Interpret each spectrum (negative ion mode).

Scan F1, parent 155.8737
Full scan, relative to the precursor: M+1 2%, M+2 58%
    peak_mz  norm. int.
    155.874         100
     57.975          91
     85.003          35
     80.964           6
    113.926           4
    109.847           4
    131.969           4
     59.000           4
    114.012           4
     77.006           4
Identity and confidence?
Likely inorganic or metal-containing ion. (p = 0.80). RT 613 s. CE 30.

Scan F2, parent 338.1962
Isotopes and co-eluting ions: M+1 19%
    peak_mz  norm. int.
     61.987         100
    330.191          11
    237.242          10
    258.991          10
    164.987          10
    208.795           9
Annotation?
Formula candidates: C18H28NO5- 0.47. RT 613 s. CE 30.

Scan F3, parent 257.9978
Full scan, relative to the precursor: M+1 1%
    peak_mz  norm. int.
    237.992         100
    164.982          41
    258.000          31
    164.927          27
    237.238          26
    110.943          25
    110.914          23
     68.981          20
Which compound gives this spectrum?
Likely inorganic or metal-containing ion. (p = 0.65). RT 622 s. CE 30.

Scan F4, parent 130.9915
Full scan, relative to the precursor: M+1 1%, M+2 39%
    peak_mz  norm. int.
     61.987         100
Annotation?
Likely inorganic or metal-containing ion. This scan alone may not settle the call. (p = 0.74). RT 622 s. CE 30.

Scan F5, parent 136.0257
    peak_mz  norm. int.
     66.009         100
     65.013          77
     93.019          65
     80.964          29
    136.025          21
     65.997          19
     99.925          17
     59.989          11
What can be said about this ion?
C4H2N5O-; most likely C4H3N5O as [M-H]-. No structure assigned. (p = 0.74) The spectrum may be mixed. RT 639 s. CE 30.

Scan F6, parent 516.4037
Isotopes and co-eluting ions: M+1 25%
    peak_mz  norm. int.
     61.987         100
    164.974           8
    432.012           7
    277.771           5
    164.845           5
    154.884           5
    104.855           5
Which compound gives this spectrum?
Formula candidates: C32H54NO4- 0.17. RT 640 s. CE 30.

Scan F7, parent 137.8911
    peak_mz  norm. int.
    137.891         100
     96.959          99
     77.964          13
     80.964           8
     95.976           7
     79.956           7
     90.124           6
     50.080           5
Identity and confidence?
Likely inorganic or metal-containing ion. (p = 0.65) The spectrum may be mixed. RT 646 s. CE 30.

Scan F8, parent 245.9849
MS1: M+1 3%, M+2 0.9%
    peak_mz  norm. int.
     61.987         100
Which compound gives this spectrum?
Likely inorganic or metal-containing ion. This scan alone may not settle the call. (p = 0.78). RT 647 s. CE 30.

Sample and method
Source: Homo sapiens
Instrument: Thermo Q Exactive Orbitrap
Method: negative mode, reversed phase
Material: cultured cells
Time: 24 h
Treatment: normoxia (control)
Strain: T24 bladder cancer cell line
Sample metadata: sample source: T24 cells
Title: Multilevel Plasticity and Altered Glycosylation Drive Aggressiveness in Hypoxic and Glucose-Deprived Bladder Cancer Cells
